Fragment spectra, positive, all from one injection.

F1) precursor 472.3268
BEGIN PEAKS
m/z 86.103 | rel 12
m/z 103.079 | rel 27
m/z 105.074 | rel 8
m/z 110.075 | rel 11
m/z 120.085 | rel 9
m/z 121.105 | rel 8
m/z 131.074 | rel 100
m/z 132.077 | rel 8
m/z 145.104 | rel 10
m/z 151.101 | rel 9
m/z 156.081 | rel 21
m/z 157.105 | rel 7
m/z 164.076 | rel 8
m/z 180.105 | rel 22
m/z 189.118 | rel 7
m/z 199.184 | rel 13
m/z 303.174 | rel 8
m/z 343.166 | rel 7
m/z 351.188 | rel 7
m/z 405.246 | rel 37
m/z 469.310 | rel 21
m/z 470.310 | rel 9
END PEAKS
Best ion formula, uncertain: C25H46NO7+. This spectrum alone may not be enough to confirm it. Some main peaks are unassigned, so the spectrum may be mixed. Retention 264 s.

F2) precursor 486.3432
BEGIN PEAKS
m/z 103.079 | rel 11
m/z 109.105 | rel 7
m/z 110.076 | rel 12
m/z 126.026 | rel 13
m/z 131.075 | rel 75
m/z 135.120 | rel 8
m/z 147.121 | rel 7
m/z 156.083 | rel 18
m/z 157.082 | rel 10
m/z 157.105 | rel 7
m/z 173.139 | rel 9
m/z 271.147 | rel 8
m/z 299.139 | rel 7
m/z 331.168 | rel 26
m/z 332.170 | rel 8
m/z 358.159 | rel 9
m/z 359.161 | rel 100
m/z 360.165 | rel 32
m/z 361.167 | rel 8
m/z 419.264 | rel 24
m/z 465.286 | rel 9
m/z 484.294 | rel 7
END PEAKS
Unknown. Retention 278 s.

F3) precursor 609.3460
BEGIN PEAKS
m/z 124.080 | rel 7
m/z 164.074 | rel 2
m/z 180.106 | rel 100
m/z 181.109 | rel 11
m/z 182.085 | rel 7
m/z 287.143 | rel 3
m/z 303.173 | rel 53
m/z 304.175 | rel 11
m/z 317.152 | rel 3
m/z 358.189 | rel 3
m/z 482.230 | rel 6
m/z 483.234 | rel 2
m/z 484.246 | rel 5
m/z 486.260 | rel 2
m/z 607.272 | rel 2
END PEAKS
Best ion formula, uncertain: C40H46N2NaO2+. This ion alone may not settle the call. Some main peaks are unassigned, so the spectrum may be mixed. Retention 282 s.

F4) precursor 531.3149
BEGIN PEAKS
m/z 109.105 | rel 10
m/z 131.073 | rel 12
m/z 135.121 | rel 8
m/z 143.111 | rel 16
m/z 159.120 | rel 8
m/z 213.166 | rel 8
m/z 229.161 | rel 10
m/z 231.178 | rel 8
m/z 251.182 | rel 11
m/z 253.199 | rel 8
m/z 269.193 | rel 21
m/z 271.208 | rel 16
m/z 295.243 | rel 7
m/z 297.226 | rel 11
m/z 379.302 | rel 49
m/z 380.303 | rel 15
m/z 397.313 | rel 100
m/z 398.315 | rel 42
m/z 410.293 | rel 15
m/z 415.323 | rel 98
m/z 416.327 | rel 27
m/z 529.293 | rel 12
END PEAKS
Best ion formula, uncertain: C27H48O8P+. A better scan would help confirm this. Retention 286 s.

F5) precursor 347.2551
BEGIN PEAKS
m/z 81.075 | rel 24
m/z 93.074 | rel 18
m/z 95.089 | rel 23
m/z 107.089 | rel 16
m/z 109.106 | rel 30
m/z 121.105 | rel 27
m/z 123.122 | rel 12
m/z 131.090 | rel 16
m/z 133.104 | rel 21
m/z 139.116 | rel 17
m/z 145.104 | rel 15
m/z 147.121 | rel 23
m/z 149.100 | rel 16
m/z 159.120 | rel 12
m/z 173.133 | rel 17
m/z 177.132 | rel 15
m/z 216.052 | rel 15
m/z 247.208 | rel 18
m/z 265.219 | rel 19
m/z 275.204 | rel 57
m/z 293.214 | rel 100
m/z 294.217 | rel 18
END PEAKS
Unknown. Retention 289 s.

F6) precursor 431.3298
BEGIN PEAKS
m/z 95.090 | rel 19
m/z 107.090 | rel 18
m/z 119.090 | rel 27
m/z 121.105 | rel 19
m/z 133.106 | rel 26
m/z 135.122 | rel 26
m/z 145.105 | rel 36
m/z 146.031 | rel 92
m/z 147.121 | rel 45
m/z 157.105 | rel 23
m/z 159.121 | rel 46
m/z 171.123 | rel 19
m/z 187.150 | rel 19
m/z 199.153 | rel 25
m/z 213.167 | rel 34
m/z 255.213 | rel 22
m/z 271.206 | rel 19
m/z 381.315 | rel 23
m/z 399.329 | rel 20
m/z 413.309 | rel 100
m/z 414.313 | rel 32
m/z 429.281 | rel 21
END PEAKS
No annotation. Retention 297 s.

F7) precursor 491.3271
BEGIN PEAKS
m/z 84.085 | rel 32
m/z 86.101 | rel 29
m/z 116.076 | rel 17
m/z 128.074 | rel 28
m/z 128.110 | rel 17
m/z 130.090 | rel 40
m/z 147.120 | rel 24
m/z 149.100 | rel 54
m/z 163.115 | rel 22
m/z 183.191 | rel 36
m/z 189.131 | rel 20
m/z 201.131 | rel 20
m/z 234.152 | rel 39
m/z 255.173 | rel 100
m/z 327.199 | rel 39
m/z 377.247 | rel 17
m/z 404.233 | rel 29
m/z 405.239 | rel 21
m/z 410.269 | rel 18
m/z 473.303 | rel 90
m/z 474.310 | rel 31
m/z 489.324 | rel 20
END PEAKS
Unassigned. Retention 308 s.

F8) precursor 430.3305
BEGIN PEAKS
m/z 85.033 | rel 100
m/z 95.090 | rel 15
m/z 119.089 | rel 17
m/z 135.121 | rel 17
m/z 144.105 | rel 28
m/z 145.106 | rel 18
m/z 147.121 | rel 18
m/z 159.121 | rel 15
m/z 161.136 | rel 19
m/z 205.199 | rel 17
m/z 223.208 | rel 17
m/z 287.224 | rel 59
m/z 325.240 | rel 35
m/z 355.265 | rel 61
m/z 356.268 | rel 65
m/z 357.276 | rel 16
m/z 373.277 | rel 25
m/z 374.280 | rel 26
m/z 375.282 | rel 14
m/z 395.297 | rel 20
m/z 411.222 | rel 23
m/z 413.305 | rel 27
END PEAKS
Losses from the precursor: NH3 to 413.305, H2O + NH3 to 395.297. Retention 324 s.

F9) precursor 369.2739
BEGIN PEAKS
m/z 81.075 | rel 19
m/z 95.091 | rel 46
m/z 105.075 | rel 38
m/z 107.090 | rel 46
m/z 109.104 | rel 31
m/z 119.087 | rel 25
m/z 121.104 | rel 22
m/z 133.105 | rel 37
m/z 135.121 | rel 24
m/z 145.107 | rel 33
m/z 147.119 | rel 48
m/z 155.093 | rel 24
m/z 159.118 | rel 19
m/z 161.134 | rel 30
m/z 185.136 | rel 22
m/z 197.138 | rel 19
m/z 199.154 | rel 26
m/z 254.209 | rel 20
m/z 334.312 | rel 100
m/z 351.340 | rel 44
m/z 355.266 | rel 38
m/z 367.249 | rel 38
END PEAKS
Unknown. Retention 334 s.

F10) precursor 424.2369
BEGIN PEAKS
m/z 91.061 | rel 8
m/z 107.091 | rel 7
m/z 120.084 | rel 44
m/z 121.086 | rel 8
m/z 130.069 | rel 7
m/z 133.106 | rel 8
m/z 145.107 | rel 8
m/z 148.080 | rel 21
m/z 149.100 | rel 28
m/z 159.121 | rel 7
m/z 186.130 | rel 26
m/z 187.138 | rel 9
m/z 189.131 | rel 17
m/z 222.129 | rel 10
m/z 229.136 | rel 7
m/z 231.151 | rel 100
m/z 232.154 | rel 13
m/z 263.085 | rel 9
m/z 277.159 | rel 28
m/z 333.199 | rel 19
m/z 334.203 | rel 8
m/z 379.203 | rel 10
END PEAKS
Not annotated. Retention 341 s.

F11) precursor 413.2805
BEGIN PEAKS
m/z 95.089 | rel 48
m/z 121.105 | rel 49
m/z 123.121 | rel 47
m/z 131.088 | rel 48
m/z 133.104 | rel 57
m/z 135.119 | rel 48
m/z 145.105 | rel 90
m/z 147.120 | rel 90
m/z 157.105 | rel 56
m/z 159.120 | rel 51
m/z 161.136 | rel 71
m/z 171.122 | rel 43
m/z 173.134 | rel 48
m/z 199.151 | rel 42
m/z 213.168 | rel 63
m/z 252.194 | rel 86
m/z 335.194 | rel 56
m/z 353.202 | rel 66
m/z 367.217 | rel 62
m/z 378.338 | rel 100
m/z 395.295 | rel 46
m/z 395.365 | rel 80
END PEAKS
Unassigned. Retention 354 s.

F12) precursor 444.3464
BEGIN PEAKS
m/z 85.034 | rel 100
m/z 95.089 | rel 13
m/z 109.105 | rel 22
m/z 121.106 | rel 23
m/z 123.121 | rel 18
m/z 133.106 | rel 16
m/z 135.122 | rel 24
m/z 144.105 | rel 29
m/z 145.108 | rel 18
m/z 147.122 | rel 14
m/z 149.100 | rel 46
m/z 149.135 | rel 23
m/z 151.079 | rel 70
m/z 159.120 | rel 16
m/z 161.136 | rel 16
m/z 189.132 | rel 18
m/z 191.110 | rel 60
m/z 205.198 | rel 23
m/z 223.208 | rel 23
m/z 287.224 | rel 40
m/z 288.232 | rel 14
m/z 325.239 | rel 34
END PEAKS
Not annotated. Retention 360 s.

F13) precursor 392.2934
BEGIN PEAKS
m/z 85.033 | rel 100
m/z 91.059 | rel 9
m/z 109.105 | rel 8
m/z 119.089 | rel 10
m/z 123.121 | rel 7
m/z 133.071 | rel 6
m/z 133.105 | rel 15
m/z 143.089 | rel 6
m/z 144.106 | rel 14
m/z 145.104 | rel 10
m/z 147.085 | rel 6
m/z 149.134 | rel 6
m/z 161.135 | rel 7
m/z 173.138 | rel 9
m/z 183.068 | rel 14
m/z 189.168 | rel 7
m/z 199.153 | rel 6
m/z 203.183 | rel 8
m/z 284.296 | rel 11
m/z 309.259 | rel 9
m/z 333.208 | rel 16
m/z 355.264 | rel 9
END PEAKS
No annotation. Retention 362 s.

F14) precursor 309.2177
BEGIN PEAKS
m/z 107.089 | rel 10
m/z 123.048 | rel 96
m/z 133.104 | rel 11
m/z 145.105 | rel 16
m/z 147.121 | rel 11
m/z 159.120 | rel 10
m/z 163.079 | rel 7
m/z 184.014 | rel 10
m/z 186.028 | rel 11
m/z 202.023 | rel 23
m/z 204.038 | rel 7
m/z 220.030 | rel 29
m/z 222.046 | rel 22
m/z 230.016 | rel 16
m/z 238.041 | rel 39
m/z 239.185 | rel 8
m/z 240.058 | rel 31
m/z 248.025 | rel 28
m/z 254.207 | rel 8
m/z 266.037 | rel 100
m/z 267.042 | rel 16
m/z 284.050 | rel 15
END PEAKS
Probably not a sample metabolite as such: calcium adduct ion, CaC11H33N4O3+. Confidence 0.54. Retention 379 s.

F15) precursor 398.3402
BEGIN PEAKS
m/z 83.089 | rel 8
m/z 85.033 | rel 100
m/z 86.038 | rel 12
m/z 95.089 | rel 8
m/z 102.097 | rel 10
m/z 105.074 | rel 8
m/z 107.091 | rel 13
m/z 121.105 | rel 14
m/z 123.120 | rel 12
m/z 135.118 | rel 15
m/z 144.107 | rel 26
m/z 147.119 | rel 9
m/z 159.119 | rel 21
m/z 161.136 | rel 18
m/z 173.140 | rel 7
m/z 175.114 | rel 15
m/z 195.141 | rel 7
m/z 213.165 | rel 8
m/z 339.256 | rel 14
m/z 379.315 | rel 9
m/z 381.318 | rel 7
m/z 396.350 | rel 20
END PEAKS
No annotation. Retention 390 s.

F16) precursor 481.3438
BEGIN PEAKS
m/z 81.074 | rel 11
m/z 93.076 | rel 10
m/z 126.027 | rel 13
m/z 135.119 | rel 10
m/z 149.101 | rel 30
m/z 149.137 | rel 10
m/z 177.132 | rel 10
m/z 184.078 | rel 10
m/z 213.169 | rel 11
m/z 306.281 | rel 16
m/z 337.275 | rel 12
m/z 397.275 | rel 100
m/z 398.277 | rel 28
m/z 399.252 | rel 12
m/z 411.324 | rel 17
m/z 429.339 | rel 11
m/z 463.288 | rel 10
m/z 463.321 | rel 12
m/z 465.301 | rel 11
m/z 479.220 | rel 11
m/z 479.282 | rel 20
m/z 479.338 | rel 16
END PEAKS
No confident match or formula. Retention 391 s.

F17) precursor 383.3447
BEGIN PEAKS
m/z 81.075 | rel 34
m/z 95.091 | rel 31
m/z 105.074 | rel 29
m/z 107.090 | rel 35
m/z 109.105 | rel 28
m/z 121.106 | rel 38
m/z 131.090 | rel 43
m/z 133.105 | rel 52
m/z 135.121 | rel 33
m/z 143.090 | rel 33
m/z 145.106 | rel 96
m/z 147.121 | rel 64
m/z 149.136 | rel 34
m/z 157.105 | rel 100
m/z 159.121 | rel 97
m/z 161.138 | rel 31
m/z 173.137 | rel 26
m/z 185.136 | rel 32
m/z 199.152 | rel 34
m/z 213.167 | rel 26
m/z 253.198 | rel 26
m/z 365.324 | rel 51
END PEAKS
Best ion formula, uncertain: C26H43N2+. This spectrum alone may not be enough to confirm it. Some main peaks are unassigned, so the spectrum may be mixed. Retention 404 s.

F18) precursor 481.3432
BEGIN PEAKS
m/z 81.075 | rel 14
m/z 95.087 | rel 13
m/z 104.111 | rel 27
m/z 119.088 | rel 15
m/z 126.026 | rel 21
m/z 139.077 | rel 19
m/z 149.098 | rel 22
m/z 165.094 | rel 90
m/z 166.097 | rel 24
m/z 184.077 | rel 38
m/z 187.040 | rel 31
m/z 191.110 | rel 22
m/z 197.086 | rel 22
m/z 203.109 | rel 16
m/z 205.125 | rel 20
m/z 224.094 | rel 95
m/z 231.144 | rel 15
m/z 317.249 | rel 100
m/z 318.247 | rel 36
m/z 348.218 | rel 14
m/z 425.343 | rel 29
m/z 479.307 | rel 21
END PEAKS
No confident match or formula. Retention 420 s.

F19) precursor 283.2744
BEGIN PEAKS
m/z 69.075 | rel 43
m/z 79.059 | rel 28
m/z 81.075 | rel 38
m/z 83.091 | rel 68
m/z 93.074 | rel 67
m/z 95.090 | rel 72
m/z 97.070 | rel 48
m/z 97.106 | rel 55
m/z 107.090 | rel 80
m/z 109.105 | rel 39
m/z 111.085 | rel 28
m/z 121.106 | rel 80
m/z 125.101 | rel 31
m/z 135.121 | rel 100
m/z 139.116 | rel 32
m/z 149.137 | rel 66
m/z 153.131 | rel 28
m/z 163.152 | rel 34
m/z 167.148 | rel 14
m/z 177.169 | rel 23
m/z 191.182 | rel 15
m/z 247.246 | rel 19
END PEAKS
Best ion formula, uncertain: C17H35N2O+. This spectrum alone may not be enough to confirm it. Some main peaks are unassigned, so the spectrum may be mixed. Retention 437 s.

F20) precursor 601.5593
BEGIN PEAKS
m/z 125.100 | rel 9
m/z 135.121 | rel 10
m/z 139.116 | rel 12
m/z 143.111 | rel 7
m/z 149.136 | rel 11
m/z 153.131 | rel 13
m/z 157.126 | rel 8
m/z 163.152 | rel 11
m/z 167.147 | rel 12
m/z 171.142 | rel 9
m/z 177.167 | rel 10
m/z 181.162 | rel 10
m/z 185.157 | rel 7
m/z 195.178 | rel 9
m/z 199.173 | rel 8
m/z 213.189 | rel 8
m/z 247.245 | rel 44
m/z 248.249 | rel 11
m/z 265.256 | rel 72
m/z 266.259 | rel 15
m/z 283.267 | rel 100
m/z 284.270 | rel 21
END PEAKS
Formula candidates: C40H73O3+ 0.22. Retention 438 s.

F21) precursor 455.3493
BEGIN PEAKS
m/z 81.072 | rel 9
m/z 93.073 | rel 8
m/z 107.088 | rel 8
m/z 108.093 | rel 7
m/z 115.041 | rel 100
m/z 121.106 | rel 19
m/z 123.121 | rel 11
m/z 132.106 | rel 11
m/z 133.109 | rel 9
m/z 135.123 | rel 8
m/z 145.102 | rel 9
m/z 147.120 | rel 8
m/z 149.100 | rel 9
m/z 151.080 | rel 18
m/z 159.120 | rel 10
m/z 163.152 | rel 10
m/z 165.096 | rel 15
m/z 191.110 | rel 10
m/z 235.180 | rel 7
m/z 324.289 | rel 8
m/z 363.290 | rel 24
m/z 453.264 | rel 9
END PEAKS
Unknown. Retention 442 s.

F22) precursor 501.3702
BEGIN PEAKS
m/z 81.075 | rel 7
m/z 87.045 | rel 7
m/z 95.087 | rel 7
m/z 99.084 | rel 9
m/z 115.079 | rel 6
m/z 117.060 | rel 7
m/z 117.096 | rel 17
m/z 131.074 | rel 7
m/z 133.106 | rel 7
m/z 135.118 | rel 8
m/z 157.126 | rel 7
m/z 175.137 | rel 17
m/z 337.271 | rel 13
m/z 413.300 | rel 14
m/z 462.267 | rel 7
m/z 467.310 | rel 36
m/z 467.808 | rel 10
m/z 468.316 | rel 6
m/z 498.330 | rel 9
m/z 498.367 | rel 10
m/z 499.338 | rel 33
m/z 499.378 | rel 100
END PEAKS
Unassigned. Retention 447 s.

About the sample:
Sample origin: Mus musculus
Mass spectrometer: impact
This injection: material: feces; extract: 50% methanol; method: LC-MS C18 positive ESI, maXis Impact; infection phase: post; treatment: uninfected control; latitude and longitude as deposited: 32.84 N, 117.26 W; time: day 21 post-infection; health: healthy
